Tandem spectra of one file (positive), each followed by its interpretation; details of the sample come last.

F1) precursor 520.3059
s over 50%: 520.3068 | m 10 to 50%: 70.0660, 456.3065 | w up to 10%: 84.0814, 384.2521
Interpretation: Ion formula probably C27H47NNaO5S+. A better scan would help confirm this. (p = 0.72). Observed at 3.9 min.
Peak assignments: m/z 70.0660 C4H8N+ | m/z 84.0814 C5H10N+ | m/z 384.2521 C22H35NNaO3+ | m/z 520.3068 C27H47NNaO5S+ (precursor)

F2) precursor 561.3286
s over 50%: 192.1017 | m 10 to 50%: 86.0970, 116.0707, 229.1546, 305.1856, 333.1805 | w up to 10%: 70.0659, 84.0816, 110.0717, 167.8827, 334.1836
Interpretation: Ion formula probably C29H45N4O7+. (p = 0.62). Observed at 3.7 min.
Peak assignments: m/z 70.0659 C4H8N+ | m/z 84.0816 C5H10N+ | m/z 86.0970 C5H12N+ | m/z 110.0717 C5H8N3+ | m/z 116.0707 C5H10NO2+ | m/z 192.1017 C11H14NO2+ | m/z 229.1546 C11H21N2O3+ | m/z 305.1856 C17H25N2O3+ | m/z 333.1805 C18H25N2O4+

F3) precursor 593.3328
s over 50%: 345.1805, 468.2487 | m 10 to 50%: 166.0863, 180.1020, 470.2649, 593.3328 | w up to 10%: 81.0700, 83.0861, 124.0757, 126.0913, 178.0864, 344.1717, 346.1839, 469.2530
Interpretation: Tentatively Urobilinogen, CCC1=C(C)C(Cc2[nH]c(Cc3[nH]c(CC4NC(=O)C(C)=C4CC)c(C)c3CCC(=O)O)c(CCC(=O)O)c2C)NC1=O (C33H44N4O6, [M+H]+). Class: Tetrapyrroles and derivatives. (p = 0.54). Observed at 3.8 min.
Peak assignments: m/z 81.0700 C6H9+ | m/z 83.0861 C6H11+ | m/z 124.0757 C7H10NO+ | m/z 126.0913 C7H12NO+ | m/z 166.0863 C9H12NO2+ | m/z 178.0864 C10H12NO2+ | m/z 180.1020 C10H14NO2+ | m/z 345.1805 C19H25N2O4+ | m/z 468.2487 C26H34N3O5+ | m/z 470.2649 C26H36N3O5+ | m/z 593.3328 C33H45N4O6+ (precursor)
Chance of each structure for C33H44N4O6 [M+H]+: 54% Urobilinogen, CCC1=C(C)C(Cc2[nH]c(Cc3[nH]c(CC4NC(=O)C(C)=C4CC)c(C)c3CCC(=O)O)c(CCC(=O)O)c2C)NC1=O | 46% other

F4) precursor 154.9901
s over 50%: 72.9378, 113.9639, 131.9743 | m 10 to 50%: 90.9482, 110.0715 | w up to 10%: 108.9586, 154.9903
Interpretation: Likely inorganic or metal-containing ion. (p = 0.80). Observed at 3.7 min.

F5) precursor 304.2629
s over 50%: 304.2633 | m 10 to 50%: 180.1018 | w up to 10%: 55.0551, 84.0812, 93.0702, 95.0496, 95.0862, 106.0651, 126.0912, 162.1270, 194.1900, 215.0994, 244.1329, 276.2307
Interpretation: Ion formula probably C20H34NO+. A better scan would help confirm this. Observed at 3.8 min.

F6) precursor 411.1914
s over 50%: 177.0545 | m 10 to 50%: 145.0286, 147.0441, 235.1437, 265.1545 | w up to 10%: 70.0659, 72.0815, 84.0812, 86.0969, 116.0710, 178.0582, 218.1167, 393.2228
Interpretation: Likely COc1cc(C=CC(=O)NCCCCNC(=O)C=Cc2ccc(O)cc2)ccc1O (C23H26N2O5, [M+H]+). Class: Cinnamic acids and derivatives. (p = 0.71). Observed at 3.7 min.
Peak assignments: m/z 70.0659 C4H8N+ | m/z 72.0815 C4H10N+ | m/z 84.0812 C5H10N+ | m/z 86.0969 C5H12N+ | m/z 116.0710 C5H10NO2+ | m/z 145.0286 C9H5O2+ | m/z 147.0441 C9H7O2+ coumaroyl acylium | m/z 177.0545 C10H9O3+ feruloyl acylium | m/z 235.1437 C13H19N2O2+ from *NCCCCNC(=O)C=Cc1ccc(O)cc1 | m/z 265.1545 C14H21N2O3+
Chance of each structure for C23H26N2O5 [M+H]+: 71% COc1cc(C=CC(=O)NCCCCNC(=O)C=Cc2ccc(O)cc2)ccc1O | 4% Coumaroyl feruloylputrescine, COc1cc(C=CC(=O)N(CCCCN)C(=O)C=Cc2ccc(O)cc2)ccc1O | 25% other

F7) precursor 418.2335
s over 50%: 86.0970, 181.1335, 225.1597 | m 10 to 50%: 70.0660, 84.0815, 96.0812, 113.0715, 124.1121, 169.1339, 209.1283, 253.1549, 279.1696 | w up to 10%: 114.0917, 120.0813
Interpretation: Tentative formulas, best first: C22H32N3O5+ (score 0.64, explains 92%). If right, neutral C22H31N3O5, [M+H]+. If C22H32N3O5+: fragments: 279.1696 C15H23N2O3+, 253.1549 C13H21N2O3+, 225.1597 C12H21N2O2+, 209.1283 C11H17N2O2+, 181.1335 C10H17N2O+, 169.1339 C9H17N2O+, 124.1121 C8H14N+, 120.0813 C8H10N+, 114.0917 C6H12NO+, 113.0715 C5H9N2O+, 96.0812 C6H10N+, 86.0970 C5H12N+, 84.0815 C5H10N+, 70.0660 C4H8N+. Observed at 4.1 min.

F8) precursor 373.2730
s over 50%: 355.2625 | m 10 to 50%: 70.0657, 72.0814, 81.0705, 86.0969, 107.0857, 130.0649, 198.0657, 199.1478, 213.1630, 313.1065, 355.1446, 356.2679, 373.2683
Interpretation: Losses from the precursor: H2O to 355.2625. Fragments with one fitting formula: 130.0649 C9H8N+, 107.0857 C8H11+, 86.0969 C5H12N+, 81.0705 C6H9+, 72.0814 C4H10N+, 70.0657 C4H8N+. Often a marker: 86.0969 (leucine or isoleucine immonium); isomers are possible. Observed at 3.8 min.

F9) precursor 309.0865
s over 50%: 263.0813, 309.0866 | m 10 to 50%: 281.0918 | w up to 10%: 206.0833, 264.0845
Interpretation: Likely Flazin, O=C(O)c1cc2c([nH]c3ccccc32)c(-c2ccc(CO)o2)n1 (C17H12N2O4, [M+H]+). (p = 0.75). Observed at 3.8 min.
Peak assignments: m/z 263.0813 C16H11N2O2+ loss of CH2O2 | m/z 281.0918 C16H13N2O3+ loss of CO | m/z 309.0866 C17H13N2O4+ (precursor)
Chance of each structure for C17H12N2O4 [M+H]+: 75% Flazin, O=C(O)c1cc2c([nH]c3ccccc32)c(-c2ccc(CO)o2)n1 | 25% other

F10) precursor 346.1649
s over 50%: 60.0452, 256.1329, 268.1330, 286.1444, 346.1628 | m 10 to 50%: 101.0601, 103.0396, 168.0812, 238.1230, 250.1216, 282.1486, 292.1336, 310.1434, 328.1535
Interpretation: Losses from the precursor: 3 H2O to 292.1336, C2H4O2 to 286.1444, CH2O2 + H2O to 282.1486. Fragments with one fitting formula: 103.0396 C4H7O3+, 101.0601 C5H9O2+. Observed at 3.8 min.

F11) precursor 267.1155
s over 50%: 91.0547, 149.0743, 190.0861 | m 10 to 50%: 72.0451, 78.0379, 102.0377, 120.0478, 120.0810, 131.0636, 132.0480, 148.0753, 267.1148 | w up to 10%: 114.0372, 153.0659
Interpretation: Tentatively 3-[(2-phenylacetyl)amino]-N-(2-sulfanylethyl)propanamide, O=C(CCNC(=O)Cc1ccccc1)NCCS (C13H18N2O2S, [M+H]+). (p = 0.65). Observed at 3.9 min.
Peak assignments: m/z 72.0451 C3H6NO+ | m/z 78.0379 C2H8NS+ | m/z 91.0547 C7H7+ | m/z 102.0377 C4H8NS+ | m/z 114.0372 C5H8NS+ | m/z 120.0478 C4H10NOS+ | m/z 120.0810 C8H10N+ | m/z 131.0636 C5H11N2S+ | m/z 132.0480 C5H10NOS+ | m/z 148.0753 C9H10NO+ | m/z 149.0743 C5H13N2OS+ | m/z 153.0659 C7H9N2O2+ | m/z 190.0861 C11H12NO2+ loss of C2H7NS | m/z 267.1148 C13H19N2O2S+ (precursor)
Chance of each structure for C13H18N2O2S [M+H]+: 65% 3-[(2-phenylacetyl)amino]-N-(2-sulfanylethyl)propanamide, O=C(CCNC(=O)Cc1ccccc1)NCCS | 35% other

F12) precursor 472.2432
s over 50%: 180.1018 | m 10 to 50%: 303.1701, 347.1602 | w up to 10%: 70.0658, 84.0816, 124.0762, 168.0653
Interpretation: Fragments with one fitting formula: 124.0762 C7H10NO+, 70.0658 C4H8N+. Observed at 3.8 min.

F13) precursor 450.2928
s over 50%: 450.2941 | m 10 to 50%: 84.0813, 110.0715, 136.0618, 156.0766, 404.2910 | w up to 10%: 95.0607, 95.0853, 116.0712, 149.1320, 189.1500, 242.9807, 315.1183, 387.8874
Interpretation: Fragments with one fitting formula: 156.0766 C6H10N3O2+, 149.1320 C11H17+, 136.0618 C5H6N5+, 116.0712 C5H10NO2+, 110.0715 C5H8N3+, 95.0853 C7H11+, 95.0607 C5H7N2+, 84.0813 C5H10N+. Often a marker: 136.0618 (protonated adenine), 110.0715 (histidine immonium), 84.0813 (lysine or pipecolate immonium); isomers are possible. Observed at 3.9 min.

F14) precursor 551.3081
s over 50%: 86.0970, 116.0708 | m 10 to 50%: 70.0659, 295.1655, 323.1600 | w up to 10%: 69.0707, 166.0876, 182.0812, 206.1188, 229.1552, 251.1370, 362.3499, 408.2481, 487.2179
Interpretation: Fragments with one fitting formula: 116.0708 C5H10NO2+, 86.0970 C5H12N+. Often a marker: 86.0970 (leucine or isoleucine immonium); isomers are possible. Observed at 4.0 min.

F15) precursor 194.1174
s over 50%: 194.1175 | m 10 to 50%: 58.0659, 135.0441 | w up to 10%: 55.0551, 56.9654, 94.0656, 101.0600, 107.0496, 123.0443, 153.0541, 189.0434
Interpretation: Tentatively (4-carboxyphenyl)methyl-trimethylazanium, C[N+](C)(C)Cc1ccc(C(=O)O)cc1 (C11H16NO2, [M]+). (p = 0.55). Observed at 3.7 min.
Peak assignments: m/z 55.0551 C4H7+ | m/z 58.0659 C3H8N+ | m/z 94.0656 C6H8N+ | m/z 101.0600 C5H9O2+ loss of C6H7N | m/z 107.0496 C7H7O+ loss of C4H9NO | m/z 123.0443 C7H7O2+ loss of C4H9N | m/z 135.0441 C8H7O2+ loss of C3H9N | m/z 194.1175 C11H16NO2+ (precursor)
Chance of each structure for C11H16NO2 [M]+: 55% (4-carboxyphenyl)methyl-trimethylazanium, C[N+](C)(C)Cc1ccc(C(=O)O)cc1 | 6% (3-carboxyphenyl)methyl-trimethylazanium, C[N+](C)(C)Cc1cccc(C(=O)O)c1 | 39% other

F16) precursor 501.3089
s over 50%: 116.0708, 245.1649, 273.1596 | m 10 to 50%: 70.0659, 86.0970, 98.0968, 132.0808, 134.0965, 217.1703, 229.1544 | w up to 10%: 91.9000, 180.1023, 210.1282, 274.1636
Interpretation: Fragments with one fitting formula: 134.0965 C9H12N+, 132.0808 C9H10N+, 116.0708 C5H10NO2+, 98.0968 C6H12N+, 86.0970 C5H12N+, 70.0659 C4H8N+. Often a marker: 86.0970 (leucine or isoleucine immonium); isomers are possible. Observed at 4.0 min.

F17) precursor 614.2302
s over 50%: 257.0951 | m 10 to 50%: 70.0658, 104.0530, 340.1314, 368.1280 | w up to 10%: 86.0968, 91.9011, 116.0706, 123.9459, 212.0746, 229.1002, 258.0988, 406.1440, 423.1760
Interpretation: Fragments with one fitting formula: 116.0706 C5H10NO2+, 86.0968 C5H12N+, 70.0658 C4H8N+. Observed at 3.9 min.

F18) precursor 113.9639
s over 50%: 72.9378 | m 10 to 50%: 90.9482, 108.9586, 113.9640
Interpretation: Reads as iron adduct ion (FeC2H4NO+). (p = 0.97). Observed at 3.9 min.

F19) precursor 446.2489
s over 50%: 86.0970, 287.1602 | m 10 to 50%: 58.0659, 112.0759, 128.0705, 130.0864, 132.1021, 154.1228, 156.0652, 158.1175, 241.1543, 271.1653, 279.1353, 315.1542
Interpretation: Ion C20H36N3O8+, likely [M+H]+ of C20H35N3O8; structure open. (p = 0.74). Observed at 3.8 min.
Peak assignments: m/z 58.0659 C3H8N+ | m/z 86.0970 C5H12N+ | m/z 112.0759 C6H10NO+ | m/z 128.0705 C6H10NO2+ | m/z 130.0864 C6H12NO2+ | m/z 132.1021 C6H14NO2+ | m/z 154.1228 C9H16NO+ | m/z 156.0652 C7H10NO3+ | m/z 158.1175 C8H16NO2+ | m/z 241.1543 C12H21N2O3+ | m/z 271.1653 C13H23N2O4+ | m/z 287.1602 C13H23N2O5+

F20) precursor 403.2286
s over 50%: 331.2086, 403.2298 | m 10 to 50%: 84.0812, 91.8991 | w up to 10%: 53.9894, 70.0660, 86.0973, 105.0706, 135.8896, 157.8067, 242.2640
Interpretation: Fragments with one fitting formula: 105.0706 C8H9+, 84.0812 C5H10N+. Often a marker: 84.0812 (lysine or pipecolate immonium); isomers are possible. Observed at 3.9 min.

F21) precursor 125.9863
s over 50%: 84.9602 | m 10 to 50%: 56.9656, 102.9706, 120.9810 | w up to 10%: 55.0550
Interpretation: Reads as calcium adduct ion (CaC3H4NO2+). (p = 0.65). Observed at 3.7 min.

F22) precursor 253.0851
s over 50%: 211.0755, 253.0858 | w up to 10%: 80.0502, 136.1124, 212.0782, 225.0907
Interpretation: Ion C16H13O3+, likely [M+H]+ of C16H12O3; structure open. (p = 0.81). Observed at 3.9 min.
Peak assignments: m/z 211.0755 C14H11O2+ loss of C2H2O | m/z 225.0907 C15H13O2+ loss of CO | m/z 253.0858 C16H13O3+ (precursor)

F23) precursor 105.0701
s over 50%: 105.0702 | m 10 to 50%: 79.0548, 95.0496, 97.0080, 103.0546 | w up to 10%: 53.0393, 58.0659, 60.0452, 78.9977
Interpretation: Composition C8H9+; not identified further. Observed at 3.7 min.

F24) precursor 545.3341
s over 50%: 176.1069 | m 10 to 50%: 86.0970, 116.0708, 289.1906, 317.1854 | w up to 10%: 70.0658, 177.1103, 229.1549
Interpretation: Ion C29H45N4O6+, likely [M+H]+ of C29H44N4O6; structure open. (p = 0.79). Observed at 3.7 min.
Peak assignments: m/z 70.0658 C4H8N+ | m/z 86.0970 C5H12N+ | m/z 116.0708 C5H10NO2+ | m/z 176.1069 C11H14NO+ | m/z 229.1549 C11H21N2O3+ | m/z 289.1906 C17H25N2O2+ | m/z 317.1854 C18H25N2O3+

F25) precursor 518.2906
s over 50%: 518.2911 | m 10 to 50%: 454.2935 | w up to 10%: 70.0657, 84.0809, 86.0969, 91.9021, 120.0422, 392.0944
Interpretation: Ion formula probably C27H45NNaO5S+. A better scan would help confirm this. (p = 0.69). Observed at 4.1 min.
Peak assignments: m/z 70.0657 C4H8N+ | m/z 84.0809 C5H10N+ | m/z 86.0969 C5H12N+ | m/z 120.0422 C5H7NNaO+ | m/z 454.2935 C26H41NNaO4+ loss of CH4OS | m/z 518.2911 C27H45NNaO5S+ (precursor)

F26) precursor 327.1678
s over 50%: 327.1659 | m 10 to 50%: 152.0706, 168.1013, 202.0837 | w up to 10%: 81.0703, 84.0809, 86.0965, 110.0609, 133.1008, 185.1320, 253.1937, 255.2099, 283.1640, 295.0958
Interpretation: Fragments with one fitting formula: 152.0706 C8H10NO2+, 133.1008 C10H13+, 110.0609 C6H8NO+, 86.0965 C5H12N+, 84.0809 C5H10N+, 81.0703 C6H9+. Observed at 3.9 min.

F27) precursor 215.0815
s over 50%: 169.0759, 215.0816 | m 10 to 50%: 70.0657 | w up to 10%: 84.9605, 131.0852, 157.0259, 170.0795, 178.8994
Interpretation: Ion C12H11N2O2+, likely [M+H]+ of C12H10N2O2; structure open. (p = 0.83). Observed at 3.7 min.
Peak assignments: m/z 131.0852 C10H11+ loss of C2N2O2 | m/z 169.0759 C11H9N2+ loss of CH2O2 | m/z 215.0816 C12H11N2O2+ (precursor)
Chance of each structure for C12H10N2O2 [M+H]+: 48% 4,9-dihydro-3H-pyrido[3,4-b]indole-3-carboxylic acid, O=C(O)C1Cc2c([nH]c3ccccc23)C=N1 | 52% other

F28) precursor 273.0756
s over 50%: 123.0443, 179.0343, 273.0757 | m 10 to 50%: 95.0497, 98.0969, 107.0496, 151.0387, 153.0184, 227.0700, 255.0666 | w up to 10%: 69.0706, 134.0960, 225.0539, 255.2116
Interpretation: Tentatively BIDD:ER0071, O=C1c2c(O)cc(O)cc2OCC1c1ccc(O)cc1 (C15H12O5, [M+H]+). Class: Isoflavonoids. (p = 0.51). Observed at 4.0 min.
Peak assignments: m/z 95.0497 C6H7O+ | m/z 107.0496 C7H7O+ | m/z 123.0443 C7H7O2+ | m/z 151.0387 C8H7O3+ | m/z 153.0184 C7H5O4+ | m/z 179.0343 C9H7O4+ loss of C6H6O | m/z 227.0700 C14H11O3+ loss of CH2O2 | m/z 255.0666 C15H11O4+ loss of H2O | m/z 273.0757 C15H13O5+ (precursor)
Chance of each structure for C15H12O5 [M+H]+: 51% BIDD:ER0071, O=C1c2c(O)cc(O)cc2OCC1c1ccc(O)cc1 | 18% 6-Hydroxydihydrodaidzein, O=C1c2cc(O)c(O)cc2OCC1c1ccc(O)cc1 | 5% 8-Hydroxydihydrodaidzein, O=C1c2ccc(O)c(O)c2OCC1c1ccc(O)cc1 | 4% 7,8-dihydroxy-3-(4-hydroxyphenyl)-3,4-dihydrochromen-2-one, O=C1Oc2c(ccc(O)c2O)CC1c1ccc(O)cc1 | 22% other

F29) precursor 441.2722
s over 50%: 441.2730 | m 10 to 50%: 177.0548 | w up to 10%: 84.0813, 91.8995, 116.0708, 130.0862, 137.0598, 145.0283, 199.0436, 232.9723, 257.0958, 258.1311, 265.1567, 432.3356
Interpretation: Ion formula probably C24H38N2NaO4+. A better scan would help confirm this. (p = 0.73). Observed at 4.0 min.
Peak assignments: m/z 84.0813 C5H10N+ | m/z 116.0708 C5H10NO2+ | m/z 130.0862 C6H12NO2+ | m/z 137.0598 C8H9O2+ | m/z 145.0283 C9H5O2+ | m/z 177.0548 C10H9O3+ | m/z 265.1567 C17H22NaO+ | m/z 441.2730 C24H38N2NaO4+ (precursor)
Chance of each structure for C24H38N2O4 [M+Na]+: 12% CCCCCCCCCC(=O)NCCCCNC(=O)C=Cc1ccc(O)c(OC)c1 (in silico) | 88% other

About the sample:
Source: Rattus norvegicus
Mass spectrometer: Q Exactive
Sample metadata: extract: methanol-water methanol-water (1:1); material: feces; latitude and longitude as deposited: 42.06 N, 87.67 W; method: C18 reverse phase, positive mode, Q Exactive; treatment: control diet; strain: Sprague Dawley; time: time point 1
Dataset: ONR Primary - Stool and Plasma
